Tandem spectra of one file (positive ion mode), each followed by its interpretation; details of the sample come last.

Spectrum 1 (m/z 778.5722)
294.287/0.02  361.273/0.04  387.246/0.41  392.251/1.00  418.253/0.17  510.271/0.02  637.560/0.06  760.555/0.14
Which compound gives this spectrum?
C45H81NO7P+; most likely C45H80NO7P as [M+H]+. No structure assigned. Class: Glycerophospholipids. A better scan would help confirm this. Eluted at 1319 s.

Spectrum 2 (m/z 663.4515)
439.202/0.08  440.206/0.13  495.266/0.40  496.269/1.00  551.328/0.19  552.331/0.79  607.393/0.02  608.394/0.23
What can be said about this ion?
[M+H]+ of C42H63O4P, probably Tris(2,4-di-tert-butylphenyl)phosphate, CC(C)(C)c1ccc(OP(=O)(Oc2ccc(C(C)(C)C)cc2C(C)(C)C)Oc2ccc(C(C)(C)C)cc2C(C)(C)C)c(C(C)(C)C)c1. Eluted at 1271 s.

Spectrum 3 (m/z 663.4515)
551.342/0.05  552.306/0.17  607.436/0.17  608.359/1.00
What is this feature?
Ion formula C42H64O4P+; adduct and structure open. A better scan would help confirm this. Some main peaks are unassigned, so the spectrum may be mixed. Eluted at 1271 s.

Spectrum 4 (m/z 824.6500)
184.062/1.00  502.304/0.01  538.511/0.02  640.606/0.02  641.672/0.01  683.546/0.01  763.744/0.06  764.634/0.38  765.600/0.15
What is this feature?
Best ion formula, uncertain: C48H91NO7P+. A better scan would help confirm this. Eluted at 1380 s.

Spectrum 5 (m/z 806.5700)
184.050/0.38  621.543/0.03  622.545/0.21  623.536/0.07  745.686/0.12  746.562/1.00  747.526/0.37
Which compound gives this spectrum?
Best ion formula, uncertain: C46H81NO8P+. A better scan would help confirm this. Eluted at 1073 s.
Annotated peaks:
- 746.562: C45H79O6P+•

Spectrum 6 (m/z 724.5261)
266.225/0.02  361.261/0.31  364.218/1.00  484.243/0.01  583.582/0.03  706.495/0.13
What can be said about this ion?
Probably PE 36:3, C41H76NO8P, as [M+H-H2O]+. A better scan would help confirm this. Eluted at 1223 s.
Annotated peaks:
- 361.261: C22H35NO3+•
- 706.495: C41H71O7P+•

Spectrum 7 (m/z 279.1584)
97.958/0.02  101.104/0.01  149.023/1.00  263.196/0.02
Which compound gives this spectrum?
C16H23O4+; most likely C16H22O4 as [M+H]+. No structure assigned. Class: Benzene and substituted derivatives. Eluted at 1091 s.
Annotated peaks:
- 149.023: C8H5O3+
Possible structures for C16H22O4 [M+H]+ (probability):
- Dibutyl phthalate, CCCCOC(=O)c1ccccc1C(=O)OCCCC 0.27
- Diisobutyl phthalate, CC(C)COC(=O)c1ccccc1C(=O)OCC(C)C 0.07
- Octyl hydrogen phthalate, CCCCCCCCOC(=O)c1ccccc1C(=O)O 0.06
- other 0.60

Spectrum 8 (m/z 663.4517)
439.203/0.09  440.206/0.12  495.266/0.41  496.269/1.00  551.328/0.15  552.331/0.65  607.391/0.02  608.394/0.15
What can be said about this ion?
[M+H]+ of C42H63O4P, probably Tris(2,4-di-tert-butylphenyl)phosphate, CC(C)(C)c1ccc(OP(=O)(Oc2ccc(C(C)(C)C)cc2C(C)(C)C)Oc2ccc(C(C)(C)C)cc2C(C)(C)C)c(C(C)(C)C)c1. Eluted at 1282 s.

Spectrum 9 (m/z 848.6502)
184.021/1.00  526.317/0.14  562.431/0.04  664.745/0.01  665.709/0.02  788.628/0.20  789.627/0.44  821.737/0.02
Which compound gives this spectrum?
Best ion formula, uncertain: C50H91NO7P+. A better scan would help confirm this. Some main peaks are unassigned, so the spectrum may be mixed. Eluted at 1375 s.

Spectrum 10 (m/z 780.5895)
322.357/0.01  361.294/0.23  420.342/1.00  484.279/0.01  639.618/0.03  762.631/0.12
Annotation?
Best ion formula, uncertain: C45H83NO7P+. A better scan would help confirm this. Eluted at 1385 s.

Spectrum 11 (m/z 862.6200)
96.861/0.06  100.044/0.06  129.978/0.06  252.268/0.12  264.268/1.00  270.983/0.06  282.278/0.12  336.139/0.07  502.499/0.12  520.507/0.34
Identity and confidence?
Tentatively the lipid Hex2Cer 34:1;O2 (C46H87NO13, [M+H]+). Eluted at 1102 s.
Annotated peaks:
- 252.268: C17H34N+
- 264.268: C18H34N+
- 282.278: C18H36NO+
- 502.499: C34H64NO+
- 520.507: C34H66NO2+

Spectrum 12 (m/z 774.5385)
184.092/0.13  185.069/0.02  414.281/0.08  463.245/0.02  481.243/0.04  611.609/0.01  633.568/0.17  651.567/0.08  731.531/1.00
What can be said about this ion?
Best ion formula, uncertain: C45H77NO7P+. A better scan would help confirm this. Eluted at 1317 s.

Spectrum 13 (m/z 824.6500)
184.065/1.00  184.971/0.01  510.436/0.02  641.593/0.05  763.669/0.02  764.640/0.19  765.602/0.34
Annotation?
C48H91NO7P+; most likely C48H90NO7P as [M+H]+. No structure assigned. A better scan would help confirm this. Eluted at 1362 s.
Annotated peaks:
- 765.602: C45H84NO6P+•

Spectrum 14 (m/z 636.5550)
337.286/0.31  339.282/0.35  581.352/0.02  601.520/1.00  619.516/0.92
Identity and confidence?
Ion formula C39H74NO5+; adduct and structure open. A better scan would help confirm this. Eluted at 1358 s.

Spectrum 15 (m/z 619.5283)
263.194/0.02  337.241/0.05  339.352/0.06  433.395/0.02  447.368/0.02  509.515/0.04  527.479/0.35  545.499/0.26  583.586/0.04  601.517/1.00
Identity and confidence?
C39H71O5+; most likely C39H70O5 as [M+H]+. No structure assigned. A better scan would help confirm this. Eluted at 1354 s.
Annotated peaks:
- 527.479: C36H63O2+ loss of C3H8O3
- 601.517: C39H69O4+ loss of H2O

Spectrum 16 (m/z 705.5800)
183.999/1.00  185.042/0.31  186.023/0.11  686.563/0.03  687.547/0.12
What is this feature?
Best ion formula, uncertain: C40H82O7P+. A better scan would help confirm this. Eluted at 1106 s.

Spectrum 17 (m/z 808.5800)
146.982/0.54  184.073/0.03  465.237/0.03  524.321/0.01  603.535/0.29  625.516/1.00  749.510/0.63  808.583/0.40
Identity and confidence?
Best ion formula, uncertain: C44H84NNaO8P+. Class: Glycerophospholipids. Eluted at 1257 s.
Annotated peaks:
- 146.982: C2H5NaO4P+
- 603.535: C39H71O4+
- 749.510: C41H75NaO8P+ loss of C3H9N
- 808.583: C44H84NNaO8P+ precursor

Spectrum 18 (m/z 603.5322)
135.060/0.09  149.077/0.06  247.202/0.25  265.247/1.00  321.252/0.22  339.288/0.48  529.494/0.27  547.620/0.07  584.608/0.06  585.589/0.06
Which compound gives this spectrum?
Ion formula C39H71O4+; adduct and structure open. Eluted at 1403 s.

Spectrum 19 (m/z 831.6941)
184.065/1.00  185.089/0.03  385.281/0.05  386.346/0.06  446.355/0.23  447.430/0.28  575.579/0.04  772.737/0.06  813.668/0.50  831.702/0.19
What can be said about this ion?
C47H96N2O7P+; most likely C47H95N2O7P as [M+H]+. No structure assigned. A better scan would help confirm this. Eluted at 1364 s.
Annotated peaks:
- 385.281: C17H42N2O5P+
- 831.702: C47H96N2O7P+ precursor

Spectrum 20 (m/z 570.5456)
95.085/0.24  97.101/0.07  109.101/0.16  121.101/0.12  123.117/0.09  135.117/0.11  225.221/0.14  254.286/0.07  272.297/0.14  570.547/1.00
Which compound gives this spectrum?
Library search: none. Formula: undetermined. Small ions: 135.117 C10H15+, 123.117 C9H15+, 121.101 C9H13+, 109.101 C8H13+, 97.101 C7H13+, 95.085 C7H11+. Eluted at 1362 s.

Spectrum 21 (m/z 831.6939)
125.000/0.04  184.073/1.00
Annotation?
C47H96N2O7P+; most likely C47H95N2O7P as [M+H]+. No structure assigned. Eluted at 1355 s.
Annotated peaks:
- 125.000: C2H6O4P+
- 184.073: C5H15NO4P+

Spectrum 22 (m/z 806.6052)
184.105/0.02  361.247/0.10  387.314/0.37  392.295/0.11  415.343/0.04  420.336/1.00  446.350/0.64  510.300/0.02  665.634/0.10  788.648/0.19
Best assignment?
Ion formula C47H85NO7P+; adduct and structure open. Class: Glycerophospholipids. A better scan would help confirm this. Eluted at 1389 s.
Annotated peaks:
- 387.314: C25H41NO2+•
- 392.295: C27H38NO+

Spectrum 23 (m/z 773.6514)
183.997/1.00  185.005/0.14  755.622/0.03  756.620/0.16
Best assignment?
Best ion formula, uncertain: C44H90N2O6P+. A better scan would help confirm this. Some main peaks are unassigned, so the spectrum may be mixed. Eluted at 1370 s.

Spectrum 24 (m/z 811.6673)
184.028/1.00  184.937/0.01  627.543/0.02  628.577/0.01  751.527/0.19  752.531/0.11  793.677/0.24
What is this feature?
Probably SM 42:3;O2, C47H91N2O6P, as [M+H]+. A better scan would help confirm this. Eluted at 1357 s.
Annotated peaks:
- 184.028: C8H9O3P+•

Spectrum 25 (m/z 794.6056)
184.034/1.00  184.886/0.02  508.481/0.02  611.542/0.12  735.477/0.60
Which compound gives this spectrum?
Best ion formula, uncertain: C46H85NO7P+. A better scan would help confirm this. Some main peaks are unassigned, so the spectrum may be mixed. Eluted at 1207 s.

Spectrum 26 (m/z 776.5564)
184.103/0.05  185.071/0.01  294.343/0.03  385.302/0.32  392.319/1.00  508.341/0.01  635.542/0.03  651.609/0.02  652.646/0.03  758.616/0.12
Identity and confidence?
Ion formula C45H79NO7P+; adduct and structure open. A better scan would help confirm this. Eluted at 1292 s.

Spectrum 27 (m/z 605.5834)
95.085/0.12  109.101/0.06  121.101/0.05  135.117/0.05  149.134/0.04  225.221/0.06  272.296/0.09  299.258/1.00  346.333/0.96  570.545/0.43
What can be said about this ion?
Reads as inorganic or metal-containing ion. A better scan would help confirm this. Eluted at 1360 s.

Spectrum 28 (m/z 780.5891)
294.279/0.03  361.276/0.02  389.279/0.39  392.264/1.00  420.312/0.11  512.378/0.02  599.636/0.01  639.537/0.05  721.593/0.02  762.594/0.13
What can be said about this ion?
Best ion formula, uncertain: C45H83NO7P+. A better scan would help confirm this. Eluted at 1376 s.

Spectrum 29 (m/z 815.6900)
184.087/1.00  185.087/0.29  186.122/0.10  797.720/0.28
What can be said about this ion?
Tentatively the lipid SM 42:2;O2 (C47H93N2O6P, [M+H]+). What was isolated is the M+2 isotope of that ion. Eluted at 1401 s.

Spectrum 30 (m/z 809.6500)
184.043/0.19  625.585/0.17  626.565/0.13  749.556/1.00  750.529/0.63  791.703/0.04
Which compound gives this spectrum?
Best ion formula, uncertain: C47H90N2O6P+. A better scan would help confirm this. Some main peaks are unassigned, so the spectrum may be mixed. Eluted at 1267 s.

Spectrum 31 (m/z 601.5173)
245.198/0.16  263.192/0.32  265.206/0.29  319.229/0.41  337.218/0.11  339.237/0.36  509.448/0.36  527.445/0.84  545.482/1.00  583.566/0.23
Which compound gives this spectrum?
Best ion formula, uncertain: C39H69O4+. A better scan would help confirm this. Some main peaks are unassigned, so the spectrum may be mixed. Eluted at 1351 s.

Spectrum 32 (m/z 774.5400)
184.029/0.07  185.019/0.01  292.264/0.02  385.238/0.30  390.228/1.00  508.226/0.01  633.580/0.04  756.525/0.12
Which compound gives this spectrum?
Best ion formula, uncertain: C45H77NO7P+. A better scan would help confirm this. Eluted at 1197 s.

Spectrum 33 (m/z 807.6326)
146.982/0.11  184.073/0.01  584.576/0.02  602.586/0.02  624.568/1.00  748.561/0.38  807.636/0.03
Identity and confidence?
Tentatively the lipid SM 40:2;O2 (C45H89N2O6P, [M+Na]+). Eluted at 1347 s.
Annotated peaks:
- 146.982: C2H5NaO4P+
- 748.561: C42H80NNaO6P+ loss of C3H9N
- 807.636: C45H89N2NaO6P+ precursor

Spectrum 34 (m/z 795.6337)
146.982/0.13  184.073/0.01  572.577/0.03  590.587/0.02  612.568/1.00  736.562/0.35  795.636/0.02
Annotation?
C44H89N2NaO6P+; most likely C44H89N2O6P as [M+Na]+. No structure assigned. Class: Sphingolipids. Eluted at 1364 s.
Annotated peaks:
- 146.982: C2H5NaO4P+
- 736.562: C41H80NNaO6P+ loss of C3H9N
- 795.636: C44H89N2NaO6P+ precursor

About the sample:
Organism: Homo sapiens
Mass spectrometer: LTQ Velos ETD
Run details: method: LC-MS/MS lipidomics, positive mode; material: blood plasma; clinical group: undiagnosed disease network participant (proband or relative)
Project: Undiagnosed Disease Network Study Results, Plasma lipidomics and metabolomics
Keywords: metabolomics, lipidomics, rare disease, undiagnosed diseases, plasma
